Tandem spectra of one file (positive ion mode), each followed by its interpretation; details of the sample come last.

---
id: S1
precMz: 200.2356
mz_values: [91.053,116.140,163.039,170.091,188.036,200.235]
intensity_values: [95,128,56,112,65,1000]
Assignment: Composition C13H30N+; not identified further. This scan alone may not settle the call. Retention 12.1 min.

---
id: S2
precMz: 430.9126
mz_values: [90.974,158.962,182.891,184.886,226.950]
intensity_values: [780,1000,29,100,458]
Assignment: Likely salt cluster ion: C6H6O12Na7+. Estimated probability 0.84. Retention 12.1 min.

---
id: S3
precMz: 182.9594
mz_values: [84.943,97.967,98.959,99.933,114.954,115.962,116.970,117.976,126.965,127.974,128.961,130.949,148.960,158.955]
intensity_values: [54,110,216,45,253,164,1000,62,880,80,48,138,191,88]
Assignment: Reads as inorganic or metal-containing ion. Estimated probability 0.80. Retention 12.2 min.

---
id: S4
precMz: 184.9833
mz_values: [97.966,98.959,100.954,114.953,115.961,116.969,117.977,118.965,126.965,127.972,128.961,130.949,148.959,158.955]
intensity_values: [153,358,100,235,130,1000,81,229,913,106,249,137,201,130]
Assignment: Reads as inorganic or metal-containing ion. Estimated probability 0.80. Retention 12.2 min.

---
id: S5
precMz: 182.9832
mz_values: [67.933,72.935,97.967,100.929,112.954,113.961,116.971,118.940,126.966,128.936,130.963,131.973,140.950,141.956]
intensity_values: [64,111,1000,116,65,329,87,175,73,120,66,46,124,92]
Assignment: Reads as inorganic or metal-containing ion. Estimated probability 0.80. Retention 12.3 min.

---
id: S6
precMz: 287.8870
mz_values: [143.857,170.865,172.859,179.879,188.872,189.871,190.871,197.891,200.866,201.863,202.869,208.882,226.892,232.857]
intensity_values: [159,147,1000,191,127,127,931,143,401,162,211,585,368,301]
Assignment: Reads as inorganic or metal-containing ion. Estimated probability 0.80. Retention 12.4 min.

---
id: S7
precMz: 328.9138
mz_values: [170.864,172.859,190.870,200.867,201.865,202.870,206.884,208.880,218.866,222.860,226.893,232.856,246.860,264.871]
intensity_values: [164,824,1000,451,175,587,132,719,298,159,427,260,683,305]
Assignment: Reads as inorganic or metal-containing ion. Estimated probability 0.80. Retention 12.5 min.

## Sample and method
Species: Homo sapiens
Mass spectrometer: maXis
Preparation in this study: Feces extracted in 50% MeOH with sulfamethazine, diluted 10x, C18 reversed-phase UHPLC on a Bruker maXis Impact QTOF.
Sample metadata: clinical group: HIV infection with opioid and methamphetamine addiction; method: C18 RP-UHPLC, Bruker maXis Impact; material: feces; treatment: no buffer; extract: 50% methanol
Dataset: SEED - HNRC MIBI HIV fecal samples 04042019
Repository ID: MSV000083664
